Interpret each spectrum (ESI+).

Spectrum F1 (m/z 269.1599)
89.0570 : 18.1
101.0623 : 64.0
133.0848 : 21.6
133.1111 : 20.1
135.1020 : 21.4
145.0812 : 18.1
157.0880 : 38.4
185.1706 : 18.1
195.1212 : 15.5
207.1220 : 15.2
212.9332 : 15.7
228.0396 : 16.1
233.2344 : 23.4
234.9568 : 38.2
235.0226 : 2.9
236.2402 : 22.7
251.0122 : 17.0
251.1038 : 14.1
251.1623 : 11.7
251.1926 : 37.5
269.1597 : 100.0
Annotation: Best ion formula, uncertain: C11H25O7+. This scan alone may not settle the call. Some main peaks are unassigned, so the spectrum may be mixed. Retention time: 1.2 min.

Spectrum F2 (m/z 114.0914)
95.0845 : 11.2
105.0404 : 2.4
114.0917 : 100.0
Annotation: Best ion formula, uncertain: C6H12NO+. This scan alone may not settle the call. Retention time: 1.3 min.

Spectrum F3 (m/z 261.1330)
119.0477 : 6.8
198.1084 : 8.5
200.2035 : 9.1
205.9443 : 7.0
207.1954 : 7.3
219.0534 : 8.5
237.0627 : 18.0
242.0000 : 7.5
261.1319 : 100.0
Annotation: Best ion formula, uncertain: C10H22NaO6+. Another ion of the same compound would help confirm this. Retention time: 1.3 min.

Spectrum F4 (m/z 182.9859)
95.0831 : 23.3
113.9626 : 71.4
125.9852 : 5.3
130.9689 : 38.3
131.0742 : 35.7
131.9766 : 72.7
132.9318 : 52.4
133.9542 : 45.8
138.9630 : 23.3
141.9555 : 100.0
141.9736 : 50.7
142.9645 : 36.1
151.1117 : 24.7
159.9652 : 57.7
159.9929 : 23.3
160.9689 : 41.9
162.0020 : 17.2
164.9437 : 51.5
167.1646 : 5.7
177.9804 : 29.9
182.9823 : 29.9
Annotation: Best ion formula, uncertain: C9H4NaOS+. This scan alone may not settle the call. Some main peaks are unassigned, so the spectrum may be mixed. Retention time: 1.3 min.

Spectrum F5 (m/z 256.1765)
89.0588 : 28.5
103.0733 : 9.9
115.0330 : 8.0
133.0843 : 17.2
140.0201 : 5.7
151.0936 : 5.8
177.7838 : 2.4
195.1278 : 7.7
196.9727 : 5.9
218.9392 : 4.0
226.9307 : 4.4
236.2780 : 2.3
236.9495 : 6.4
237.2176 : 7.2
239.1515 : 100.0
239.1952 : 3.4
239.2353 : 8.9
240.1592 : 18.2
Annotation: Likely pentaethylene glycol, OCCOCCOCCOCCOCCO (C10H22O6, [M+NH4]+). This scan alone may not settle the call. Retention time: 1.4 min.
Fragment ions: 89.0588 C4H9O2+ (*CCOCCO); 133.0843 C6H13O3+ (*CCOCCOCCO); 239.1515 C10H23O6+
Possible structures for C10H22O6 [M+NH4]+ (probability): pentaethylene glycol, OCCOCCOCCOCCOCCO, p=0.82; none of these, p=0.18

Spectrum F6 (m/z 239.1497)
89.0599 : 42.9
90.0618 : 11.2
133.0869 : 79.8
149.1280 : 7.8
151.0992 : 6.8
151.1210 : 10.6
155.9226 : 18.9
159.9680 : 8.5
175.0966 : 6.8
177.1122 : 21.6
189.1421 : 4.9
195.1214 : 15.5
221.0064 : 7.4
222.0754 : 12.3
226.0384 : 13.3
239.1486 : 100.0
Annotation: Likely pentaethylene glycol, OCCOCCOCCOCCOCCO (C10H22O6, [M+H]+). This scan alone may not settle the call. Retention time: 1.4 min.
Fragment ions: 89.0599 C4H9O2+ (*CCOCCO); 133.0869 C6H13O3+ (*CCOCCOCCO); 175.0966 C8H15O4+; 177.1122 C8H17O4+ (*CCOCCOCCOCCO); 195.1214 C8H19O5+; 239.1486 precursor
Possible structures for C10H22O6 [M+H]+ (probability): pentaethylene glycol, OCCOCCOCCOCCOCCO, p=0.74; none of these, p=0.26

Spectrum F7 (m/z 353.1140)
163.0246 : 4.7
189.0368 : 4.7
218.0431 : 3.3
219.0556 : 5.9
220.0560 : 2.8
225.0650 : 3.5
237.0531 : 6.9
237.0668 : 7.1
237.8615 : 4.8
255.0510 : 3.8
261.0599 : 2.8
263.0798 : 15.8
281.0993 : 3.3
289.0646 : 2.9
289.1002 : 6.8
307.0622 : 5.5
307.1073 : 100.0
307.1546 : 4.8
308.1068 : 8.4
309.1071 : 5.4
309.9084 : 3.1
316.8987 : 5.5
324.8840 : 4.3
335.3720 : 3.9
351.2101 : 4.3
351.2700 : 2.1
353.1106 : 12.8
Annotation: Best ion formula, uncertain: C19H17N2O5+. This scan alone may not settle the call. Retention time: 1.5 min.
Fragment ions: 237.0668 C14H9N2O2+; 263.0798 C16H11N2O2+; 289.1002 C18H13N2O2+; 307.0622 C18H11O5+; 307.1073 C18H15N2O3+; 353.1106 precursor

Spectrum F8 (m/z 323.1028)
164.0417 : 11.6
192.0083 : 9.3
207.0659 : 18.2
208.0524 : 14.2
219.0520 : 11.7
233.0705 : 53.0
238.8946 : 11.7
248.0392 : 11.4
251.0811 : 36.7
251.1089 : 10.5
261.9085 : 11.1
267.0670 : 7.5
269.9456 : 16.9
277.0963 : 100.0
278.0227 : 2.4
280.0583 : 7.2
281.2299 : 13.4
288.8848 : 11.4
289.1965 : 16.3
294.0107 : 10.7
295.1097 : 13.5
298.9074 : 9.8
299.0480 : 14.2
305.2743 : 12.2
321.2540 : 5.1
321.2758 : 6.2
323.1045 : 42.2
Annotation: Best ion formula, uncertain: C18H15N2O4+. Retention time: 1.5 min.
Fragment ions: 207.0659 C11H11O4+; 233.0705 C15H9N2O+; 251.0811 C15H11N2O2+; 251.1089 C17H15O2+; 267.0670 C16H11O4+; 277.0963 C17H13N2O2+; 280.0583 C16H10NO4+; 295.1097 C17H15N2O3+; 323.1045 precursor

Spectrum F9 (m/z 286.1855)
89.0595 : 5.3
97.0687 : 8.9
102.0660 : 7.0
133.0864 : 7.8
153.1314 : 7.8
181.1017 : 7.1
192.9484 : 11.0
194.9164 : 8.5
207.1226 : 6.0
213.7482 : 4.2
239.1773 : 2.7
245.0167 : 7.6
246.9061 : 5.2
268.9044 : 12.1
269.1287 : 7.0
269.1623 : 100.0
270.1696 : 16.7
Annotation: Likely formula C11H24O7 ([M+NH4]+, ion C11H28NO7+). This scan alone may not settle the call. Retention time: 1.5 min.
Fragment ions: 89.0595 C4H9O2+; 133.0864 C6H13O3+; 207.1226 C9H19O5+; 269.1623 C11H25O7+
Possible structures for C11H24O7 [M+NH4]+ (probability): 1,3-bis[2-(2-hydroxyethoxy)ethoxy]propan-2-ol, OCCOCCOCC(O)COCCOCCO, p=0.24; OCCOCC(CO)(COCCO)COCCO, p=0.09; COCC(O)COCC(O)COCC(O)COC, p=0.04; COCC(CO)(CO)COCC(CO)(CO)CO, p=0.04; OCCOCCOCCOCC(CO)(CO)CO, p=0.03; none of these, p=0.56

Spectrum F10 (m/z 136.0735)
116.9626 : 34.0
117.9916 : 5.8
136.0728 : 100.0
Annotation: Best ion formula, uncertain: C6H11NNaO+. Another ion of the same compound would help confirm this. Retention time: 1.5 min.

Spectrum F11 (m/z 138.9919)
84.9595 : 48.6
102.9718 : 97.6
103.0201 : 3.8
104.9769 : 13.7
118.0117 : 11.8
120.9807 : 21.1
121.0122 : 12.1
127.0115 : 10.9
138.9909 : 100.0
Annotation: Probably not a sample metabolite as such: calcium adduct ion, CaCH7O5+. Retention time: 1.5 min.

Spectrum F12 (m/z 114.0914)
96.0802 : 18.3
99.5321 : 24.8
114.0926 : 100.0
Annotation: Best ion formula, uncertain: C6H12NO+. This scan alone may not settle the call. Retention time: 1.6 min.

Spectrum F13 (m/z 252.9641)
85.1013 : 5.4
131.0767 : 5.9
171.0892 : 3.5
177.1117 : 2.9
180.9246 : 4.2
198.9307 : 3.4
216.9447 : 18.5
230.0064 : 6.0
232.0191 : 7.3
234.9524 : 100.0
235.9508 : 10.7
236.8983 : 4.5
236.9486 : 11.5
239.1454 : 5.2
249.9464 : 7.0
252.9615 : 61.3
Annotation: Reads as inorganic or metal-containing ion. Retention time: 1.6 min.

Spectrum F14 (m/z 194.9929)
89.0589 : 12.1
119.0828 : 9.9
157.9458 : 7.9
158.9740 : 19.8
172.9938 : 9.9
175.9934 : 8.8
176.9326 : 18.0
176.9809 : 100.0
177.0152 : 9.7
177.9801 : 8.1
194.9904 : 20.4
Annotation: Reads as inorganic or metal-containing ion. This scan alone may not settle the call. Retention time: 1.6 min.

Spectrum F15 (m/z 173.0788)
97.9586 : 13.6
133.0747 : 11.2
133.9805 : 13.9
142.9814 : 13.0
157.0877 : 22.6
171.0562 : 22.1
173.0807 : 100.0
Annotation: Best ion formula, uncertain: C6H14NaO4+. Another ion of the same compound would help confirm this. Retention time: 1.6 min.

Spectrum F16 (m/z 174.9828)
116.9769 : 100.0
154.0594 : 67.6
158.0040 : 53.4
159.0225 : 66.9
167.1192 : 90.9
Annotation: Reads as inorganic or metal-containing ion. This scan alone may not settle the call. Retention time: 1.7 min.

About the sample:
Organism or sample type: Homo sapiens
Acquired on: maXis
Method: C18 reverse phase, ESI positive, maXis
Material: facial skin swab
Clinical group: healthy
Extract: ethanol-water 1:1
Project: Shiseido skin samples
Accession: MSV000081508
